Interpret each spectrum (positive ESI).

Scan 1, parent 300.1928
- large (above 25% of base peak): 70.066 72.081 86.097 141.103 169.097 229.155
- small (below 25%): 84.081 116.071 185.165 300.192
Tentatively Ala-Pro-Ile, CCC(C)C(NC(=O)C1CCCN1C(=O)C(C)N)C(=O)O or a related isomer (C14H25N3O4, [M+H]+). Estimated probability 0.51. Retention time: 1.1 min.
Ranked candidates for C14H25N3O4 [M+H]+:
- 0.11 Ala-Pro-Ile, CCC(C)C(NC(=O)C1CCCN1C(=O)C(C)N)C(=O)O
- 0.05 Ala-Pro-Leu, CC(C)CC(NC(=O)C1CCCN1C(=O)C(C)N)C(=O)O
- 0.84 other
Peak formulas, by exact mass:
- 300.192 = C14H26N3O4+ precursor
- 229.155 = C11H21N2O3+ (C3H5NO lost)
- 185.165 = C10H21N2O+
- 169.097 = C8H13N2O2+
- 141.103 = C7H13N2O+
- 116.071 = C5H10NO2+
- 86.097 = C5H12N+
- 84.081 = C5H10N+
- 72.081 = C4H10N+
- 70.066 = C4H8N+

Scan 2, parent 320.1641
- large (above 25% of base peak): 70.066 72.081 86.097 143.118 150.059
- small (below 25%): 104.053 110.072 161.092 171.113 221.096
C13H26N3O4S+; most likely C13H25N3O4S as [M+H]+. No structure assigned. Estimated probability 0.98. Retention time: 1.1 min.
Ranked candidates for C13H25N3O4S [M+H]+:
- 0.28 Val-Ala-Met, CSCCC(NC(=O)C(C)NC(=O)C(N)C(C)C)C(=O)O
- 0.72 other
Peak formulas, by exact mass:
- 221.096 = C8H17N2O3S+ (C5H9NO lost)
- 171.113 = C8H15N2O2+
- 161.092 = C6H13N2O3+
- 150.059 = C5H12NO2S+
- 143.118 = C7H15N2O+
- 110.072 = C5H8N3+
- 104.053 = C4H10NS+
- 86.097 = C5H12N+
- 72.081 = C4H10N+
- 70.066 = C4H8N+

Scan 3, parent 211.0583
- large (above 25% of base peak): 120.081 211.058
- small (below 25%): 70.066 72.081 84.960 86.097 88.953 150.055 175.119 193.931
Unassigned. Retention time: 1.1 min.

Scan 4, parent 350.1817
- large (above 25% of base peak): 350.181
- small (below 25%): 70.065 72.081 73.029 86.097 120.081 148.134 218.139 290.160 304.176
Tentative composition C15H28NO8+. Estimated probability 0.64. Retention time: 1.1 min.
Peak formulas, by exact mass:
- 350.181 = C15H28NO8+ precursor
- 304.176 = C14H26NO6+ (CH2O2 lost)
- 290.160 = C13H24NO6+ (C2H4O2 lost)
- 218.139 = C10H20NO4+
- 148.134 = C7H18NO2+
- 120.081 = C8H10N+
- 86.097 = C5H12N+
- 73.029 = C3H5O2+
- 72.081 = C4H10N+
- 70.065 = C4H8N+

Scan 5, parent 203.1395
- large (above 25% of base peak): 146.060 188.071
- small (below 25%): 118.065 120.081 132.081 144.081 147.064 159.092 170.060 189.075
Tentative composition C9H19N2O3+. Much of the strong signal is not assigned to this ion. Retention time: 1.2 min.

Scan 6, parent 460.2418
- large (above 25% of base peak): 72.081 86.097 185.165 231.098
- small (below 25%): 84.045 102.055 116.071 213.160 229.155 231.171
C19H34N5O8+; most likely C19H33N5O8 as [M+H]+. No structure assigned. Estimated probability 0.84. Retention time: 1.2 min.
Peak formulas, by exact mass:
- 231.171 = C11H23N2O3+
- 231.098 = C9H15N2O5+
- 229.155 = C11H21N2O3+
- 213.160 = C11H21N2O2+
- 185.165 = C10H21N2O+
- 116.071 = C5H10NO2+
- 102.055 = C4H8NO2+
- 86.097 = C5H12N+
- 84.045 = C4H6NO+
- 72.081 = C4H10N+

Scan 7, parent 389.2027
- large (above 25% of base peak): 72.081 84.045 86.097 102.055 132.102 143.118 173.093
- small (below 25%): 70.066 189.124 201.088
C16H29N4O7+; most likely C16H28N4O7 as [M+H]+. No structure assigned. This scan alone may not settle the call. Estimated probability 0.84. Retention time: 1.2 min.
Peak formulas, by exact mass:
- 201.088 = C8H13N2O4+
- 189.124 = C8H17N2O3+
- 173.093 = C7H13N2O3+
- 143.118 = C7H15N2O+
- 132.102 = C6H14NO2+
- 102.055 = C4H8NO2+
- 86.097 = C5H12N+
- 84.045 = C4H6NO+
- 72.081 = C4H10N+
- 70.066 = C4H8N+

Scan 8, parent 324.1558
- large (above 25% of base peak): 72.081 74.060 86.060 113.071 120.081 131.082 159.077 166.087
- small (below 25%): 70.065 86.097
Likely Ala-Ser-Phe, CC(N)C(=O)NC(CO)C(=O)NC(Cc1ccccc1)C(=O)O or a close isomer (C15H21N3O5, [M+H]+). Estimated probability 0.74. Retention time: 1.3 min.
Ranked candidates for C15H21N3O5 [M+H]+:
- 0.74 Ala-Ser-Phe, CC(N)C(=O)NC(CO)C(=O)NC(Cc1ccccc1)C(=O)O
- 0.26 other
Peak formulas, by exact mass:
- 166.087 = C9H12NO2+
- 159.077 = C6H11N2O3+
- 131.082 = C5H11N2O2+
- 120.081 = C8H10N+
- 113.071 = C5H9N2O+
- 86.097 = C5H12N+
- 86.060 = C4H8NO+
- 74.060 = C3H8NO+
- 72.081 = C4H10N+
- 70.065 = C4H8N+

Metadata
Organism: Mus musculus
Instrument: Q-Exactive
Run details: material: feces
Data set: assorted dataset
Tags: hypoxia atherosclerosis sleep apnea
MassIVE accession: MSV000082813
